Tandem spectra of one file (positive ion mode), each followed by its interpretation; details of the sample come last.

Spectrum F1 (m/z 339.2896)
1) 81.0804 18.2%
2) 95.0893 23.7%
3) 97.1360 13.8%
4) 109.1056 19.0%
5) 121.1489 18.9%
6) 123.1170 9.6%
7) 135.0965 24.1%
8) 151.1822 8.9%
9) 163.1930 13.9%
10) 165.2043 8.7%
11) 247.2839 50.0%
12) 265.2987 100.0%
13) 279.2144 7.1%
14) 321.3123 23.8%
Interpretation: Composition C21H39O3+; not identified further. A better scan would help confirm this. Some main peaks are unassigned, so the spectrum may be mixed. It comes off at 1409 s.

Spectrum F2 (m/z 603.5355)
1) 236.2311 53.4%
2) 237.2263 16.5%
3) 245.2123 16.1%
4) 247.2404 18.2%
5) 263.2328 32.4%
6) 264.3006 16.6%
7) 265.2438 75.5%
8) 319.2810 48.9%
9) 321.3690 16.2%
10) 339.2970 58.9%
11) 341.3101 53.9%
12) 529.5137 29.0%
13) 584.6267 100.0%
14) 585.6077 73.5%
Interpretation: Best ion formula, uncertain: C39H71O4+. Some main peaks are unassigned, so the spectrum may be mixed. It comes off at 1411 s.

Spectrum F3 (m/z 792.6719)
1) 252.2699 13.7% C17H34N+
2) 253.2732 1.4%
3) 264.2694 100.0% C18H34N+
4) 265.2728 11.8%
5) 266.2852 1.6%
6) 282.2802 13.5% C18H36NO+
7) 283.2837 1.5%
8) 600.6106 1.3%
9) 612.6109 2.2%
10) 614.6261 4.6% C42H80NO+
11) 615.6302 1.3%
12) 630.6215 2.2%
Interpretation: Likely the lipid HexCer 42:2;O2 (C48H91NO8, [M+H-H2O]+). It comes off at 1406 s.

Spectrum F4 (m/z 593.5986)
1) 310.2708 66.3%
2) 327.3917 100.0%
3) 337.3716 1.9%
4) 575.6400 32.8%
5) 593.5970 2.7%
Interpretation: Composition C38H77N2O2+; not identified further. A better scan would help confirm this. It comes off at 1433 s.

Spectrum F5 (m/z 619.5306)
1) 95.0856 32.1% C7H11+
2) 97.1012 19.6% C7H13+
3) 109.1014 27.4% C8H13+
4) 121.1016 20.9% C9H13+
5) 123.1172 19.4% C9H15+
6) 133.1017 12.2% C10H13+
7) 135.1173 19.9% C10H15+
8) 137.1329 11.9% C10H17+
9) 149.1330 13.9% C11H17+
10) 509.4739 11.9% C36H61O+
11) 527.4842 77.8% C36H63O2+ (C3H8O3 lost)
12) 545.4949 70.3% C36H65O3+ (C3H6O2 lost)
13) 601.5212 53.3% C39H69O4+ (H2O lost)
14) 619.5316 100.0% C39H71O5+ precursor
Interpretation: Ion C39H71O5+, likely [M+H]+ of C39H70O5; structure open. It comes off at 1350 s.

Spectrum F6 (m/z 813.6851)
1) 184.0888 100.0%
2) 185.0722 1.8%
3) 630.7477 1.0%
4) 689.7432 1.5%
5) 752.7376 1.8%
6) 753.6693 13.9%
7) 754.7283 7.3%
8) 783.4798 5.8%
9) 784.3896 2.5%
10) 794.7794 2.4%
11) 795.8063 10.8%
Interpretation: Best ion formula, uncertain: C47H94N2O6P+. Another ion of the same compound would help confirm this. It comes off at 1358 s.

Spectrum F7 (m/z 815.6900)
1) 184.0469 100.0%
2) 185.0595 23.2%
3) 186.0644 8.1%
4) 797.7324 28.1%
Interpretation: Best ion formula, uncertain: C47H94N2O6P+. What was isolated is the M+2 isotope of that ion. It comes off at 1403 s.

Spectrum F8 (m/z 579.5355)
1) 95.0856 58.1% C7H11+
2) 96.0889 3.7%
3) 97.1012 23.1% C7H13+
4) 109.1014 44.1% C8H13+
5) 111.1170 11.3% C8H15+
6) 123.1172 26.2% C9H15+
7) 125.1329 3.8% C9H17+
8) 137.1330 12.9% C10H17+
9) 151.1488 5.4% C11H19+
10) 165.1645 3.7% C12H21+
11) 221.2273 3.6% C16H29+
12) 239.2380 16.9% C16H31O+
13) 267.2692 10.9% C18H35O+
14) 579.5365 100.0% C37H71O4+ precursor
Interpretation: Best ion formula, uncertain: C37H71O4+. It comes off at 1451 s.

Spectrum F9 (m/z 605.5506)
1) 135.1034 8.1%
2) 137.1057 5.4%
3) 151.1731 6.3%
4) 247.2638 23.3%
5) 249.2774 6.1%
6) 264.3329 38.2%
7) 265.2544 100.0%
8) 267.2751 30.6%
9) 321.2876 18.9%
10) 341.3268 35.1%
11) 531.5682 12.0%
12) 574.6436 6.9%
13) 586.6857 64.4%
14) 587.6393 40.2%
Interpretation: Best ion formula, uncertain: C39H73O4+. It comes off at 1457 s.

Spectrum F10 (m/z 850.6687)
1) 184.0743 9.1% C5H15NO4P+
2) 526.3630 1.6%
3) 666.7356 3.9%
4) 667.6705 5.7%
5) 790.7761 100.0%
6) 791.6346 100.0% C48H88O6P+ (C2H5NO lost)
7) 792.3539 1.3%
Interpretation: Best ion formula, uncertain: C50H93NO7P+. Likely class: Glycerophospholipids. It comes off at 1431 s.

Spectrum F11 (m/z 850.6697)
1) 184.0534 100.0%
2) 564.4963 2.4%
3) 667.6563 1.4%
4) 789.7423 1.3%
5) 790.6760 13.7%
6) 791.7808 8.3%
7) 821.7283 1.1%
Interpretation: Likely the lipid PC O-42:5 (C50H92NO7P, [M+H]+). A better scan would help confirm this. It comes off at 1379 s.

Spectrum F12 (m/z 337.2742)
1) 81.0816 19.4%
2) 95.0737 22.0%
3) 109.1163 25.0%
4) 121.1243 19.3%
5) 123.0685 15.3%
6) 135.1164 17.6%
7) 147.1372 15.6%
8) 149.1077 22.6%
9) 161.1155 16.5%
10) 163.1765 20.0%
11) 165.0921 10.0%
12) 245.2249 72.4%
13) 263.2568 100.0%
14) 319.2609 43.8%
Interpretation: Best ion formula, uncertain: C21H37O3+. It comes off at 1351 s.

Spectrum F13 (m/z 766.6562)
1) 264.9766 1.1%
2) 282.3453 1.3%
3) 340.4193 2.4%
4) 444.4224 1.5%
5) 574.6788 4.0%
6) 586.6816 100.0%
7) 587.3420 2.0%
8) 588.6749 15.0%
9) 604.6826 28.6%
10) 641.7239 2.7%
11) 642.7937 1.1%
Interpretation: Composition C46H88NO7+; not identified further. A better scan would help confirm this. Some main peaks are unassigned, so the spectrum may be mixed. It comes off at 1410 s.

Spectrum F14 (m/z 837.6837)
1) 146.9824 10.7% C2H5NaO4P+
2) 614.6260 2.3%
3) 632.6376 2.4%
4) 654.6185 100.0%
5) 655.6231 8.2%
6) 778.6107 46.3% C44H86NNaO6P+ (C3H9N lost)
7) 779.6168 4.0%
8) 837.6843 4.8% C47H95N2NaO6P+ precursor
Interpretation: Likely the lipid SM 42:1;O2 (C47H95N2O6P, [M+Na]+). It comes off at 1444 s.

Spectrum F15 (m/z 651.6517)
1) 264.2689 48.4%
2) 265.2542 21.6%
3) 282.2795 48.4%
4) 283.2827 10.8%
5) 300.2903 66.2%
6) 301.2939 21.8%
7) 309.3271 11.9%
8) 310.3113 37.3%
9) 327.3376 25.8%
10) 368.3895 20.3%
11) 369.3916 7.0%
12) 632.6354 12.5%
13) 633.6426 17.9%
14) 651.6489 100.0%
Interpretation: Reads as inorganic or metal-containing ion. A better scan would help confirm this. It comes off at 1436 s.

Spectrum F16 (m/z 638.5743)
1) 283.2799 87.1%
2) 311.2950 100.0% C20H39O2+
3) 328.2845 3.3%
4) 337.2742 1.2%
5) 339.2766 19.5%
6) 341.3058 2.8%
7) 356.3621 4.2%
8) 603.5911 14.3%
9) 620.7845 7.1%
10) 621.6271 11.1%
Interpretation: Ion C39H76NO5+, likely [M+NH4]+ of C39H72O5; structure open. A better scan would help confirm this. It comes off at 1408 s.

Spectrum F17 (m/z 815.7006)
1) 125.0006 3.5%
2) 146.9823 25.3%
3) 157.8266 3.4%
4) 184.0738 100.0% C5H15NO4P+
5) 184.2029 2.9%
6) 245.7718 3.2%
7) 273.7744 3.1%
8) 297.7767 3.0%
9) 404.9496 3.1%
10) 642.4470 3.2%
11) 651.7198 4.1%
12) 691.5997 27.5% C40H84O6P+
13) 797.5853 18.0%
14) 798.5781 4.3%
Interpretation: Ion C47H96N2O6P+, likely [M+H]+ of C47H95N2O6P; structure open. A better scan would help confirm this. It comes off at 1438 s.

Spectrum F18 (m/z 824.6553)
1) 184.0769 100.0% C12H10NO+
2) 538.6168 1.9%
3) 551.6519 3.1%
4) 640.7446 1.2%
5) 641.8446 1.9%
6) 683.7504 2.9%
7) 763.8414 1.7%
8) 764.7386 31.3%
9) 765.7349 32.3%
10) 766.3963 1.2%
11) 795.2566 1.4%
12) 795.9161 1.9%
Interpretation: Likely the lipid PC O-40:4 (C48H90NO7P, [M+H]+). It comes off at 1384 s.

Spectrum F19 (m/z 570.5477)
1) 93.0699 2.7% C7H9+
2) 95.0856 22.5% C7H11+
3) 97.1015 5.8% C7H13+
4) 109.1014 14.8% C8H13+
5) 111.1175 3.7% C8H15+
6) 121.1015 11.3% C9H13+
7) 123.1172 8.7% C9H15+
8) 135.1173 11.6% C10H15+
9) 137.1331 3.8% C10H17+
10) 149.1330 5.7% C11H17+
11) 225.2222 13.9% C15H29O+
12) 254.2868 7.7%
13) 272.2974 16.2%
14) 570.5490 100.0% C35H72NO4+ precursor
Interpretation: Best ion formula, uncertain: C35H72NO4+. A better scan would help confirm this. It comes off at 1360 s.

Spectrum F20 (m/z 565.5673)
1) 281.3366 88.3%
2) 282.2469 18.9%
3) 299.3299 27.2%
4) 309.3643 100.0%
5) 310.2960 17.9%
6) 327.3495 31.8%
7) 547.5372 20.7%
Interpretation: Composition C36H73N2O2+; not identified further. A better scan would help confirm this. Some main peaks are unassigned, so the spectrum may be mixed. It comes off at 1368 s.

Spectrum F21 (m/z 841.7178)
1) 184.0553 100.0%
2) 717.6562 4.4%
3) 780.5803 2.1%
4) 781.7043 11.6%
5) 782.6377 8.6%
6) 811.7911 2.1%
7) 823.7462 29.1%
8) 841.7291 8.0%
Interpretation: Best ion formula, uncertain: C49H98N2O6P+. A better scan would help confirm this. Some main peaks are unassigned, so the spectrum may be mixed. It comes off at 1446 s.

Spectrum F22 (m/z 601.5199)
1) 95.0855 23.1% C7H11+
2) 97.1012 7.2% C7H13+
3) 109.1014 16.5% C8H13+
4) 121.1015 12.7% C9H13+
5) 123.1171 9.7% C9H15+
6) 135.1172 12.6% C10H15+
7) 137.1329 6.1% C10H17+
8) 149.1329 7.5% C11H17+
9) 163.1487 5.4% C12H19+
10) 263.2378 14.0% C18H31O+
11) 265.2533 8.4% C18H33O+
12) 527.4841 8.4% C36H63O2+ (C3H6O2 lost)
13) 545.4948 12.8% C36H65O3+ (C3H4O lost)
14) 601.5206 100.0% C39H69O4+ precursor
Interpretation: Best ion formula, uncertain: C39H69O4+. It comes off at 1347 s.

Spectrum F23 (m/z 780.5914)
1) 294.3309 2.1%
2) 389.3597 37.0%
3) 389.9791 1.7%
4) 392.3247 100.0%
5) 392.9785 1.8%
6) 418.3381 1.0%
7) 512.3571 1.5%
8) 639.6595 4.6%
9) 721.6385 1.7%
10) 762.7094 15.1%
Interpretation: Best ion formula, uncertain: C45H83NO7P+. A better scan would help confirm this. It comes off at 1365 s.

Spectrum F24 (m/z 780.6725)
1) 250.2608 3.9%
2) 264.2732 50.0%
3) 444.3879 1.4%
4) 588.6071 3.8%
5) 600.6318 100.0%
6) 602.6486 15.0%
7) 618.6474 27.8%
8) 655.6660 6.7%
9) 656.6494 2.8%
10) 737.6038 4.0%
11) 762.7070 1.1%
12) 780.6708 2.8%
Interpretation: Best ion formula, uncertain: C47H90NO7+. It comes off at 1440 s.

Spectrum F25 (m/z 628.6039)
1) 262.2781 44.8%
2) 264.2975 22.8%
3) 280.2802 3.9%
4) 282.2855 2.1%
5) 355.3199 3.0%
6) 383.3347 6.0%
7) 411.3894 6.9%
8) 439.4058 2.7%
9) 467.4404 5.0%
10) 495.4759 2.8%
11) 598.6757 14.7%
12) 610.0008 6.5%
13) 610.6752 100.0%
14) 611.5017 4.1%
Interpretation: Composition C42H78NO2+; not identified further. A better scan would help confirm this. Some main peaks are unassigned, so the spectrum may be mixed. It comes off at 1419 s.

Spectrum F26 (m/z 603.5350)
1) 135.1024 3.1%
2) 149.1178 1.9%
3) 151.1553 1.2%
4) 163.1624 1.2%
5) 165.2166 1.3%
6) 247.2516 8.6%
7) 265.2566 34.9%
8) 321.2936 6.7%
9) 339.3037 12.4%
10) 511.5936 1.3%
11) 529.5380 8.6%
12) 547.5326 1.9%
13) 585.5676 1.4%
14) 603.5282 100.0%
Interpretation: Small ions: 149.1178 C7H17O3+, 135.1024 C6H15O3+. It comes off at 1401 s.

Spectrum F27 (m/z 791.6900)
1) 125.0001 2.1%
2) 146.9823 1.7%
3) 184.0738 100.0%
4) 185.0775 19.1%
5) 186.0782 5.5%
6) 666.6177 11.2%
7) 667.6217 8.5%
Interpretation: Tentatively the lipid SM 40:0;O2 (C45H93N2O6P, [M+H]+). What was isolated is the M+2 isotope of that ion. It comes off at 1416 s.

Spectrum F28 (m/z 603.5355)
1) 95.0855 57.5% C7H11+
2) 97.1011 24.0% C7H13+
3) 107.0856 11.2% C8H11+
4) 109.1013 41.2% C8H13+
5) 121.1014 27.9% C9H13+
6) 123.1171 19.7% C9H15+
7) 135.1172 27.2% C10H15+
8) 137.1328 11.5% C10H17+
9) 149.1329 15.8% C11H17+
10) 236.2378 32.2%
11) 237.2411 12.2%
12) 263.2377 16.0% C18H31O+
13) 265.2535 18.8% C18H33O+
14) 603.5358 100.0% C39H71O4+ precursor
Interpretation: Ion C39H71O4+, likely [M+H-H2O]+ of C39H72O5; structure open. It comes off at 1411 s.

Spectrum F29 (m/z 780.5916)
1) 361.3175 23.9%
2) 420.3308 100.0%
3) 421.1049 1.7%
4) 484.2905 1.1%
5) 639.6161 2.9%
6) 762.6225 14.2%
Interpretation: Composition C45H83NO7P+; not identified further. It comes off at 1382 s.

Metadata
Acquired on: LTQ Velos ETD
Run type: pooled QC
Method: LC-MS/MS lipidomics positive mode
Title: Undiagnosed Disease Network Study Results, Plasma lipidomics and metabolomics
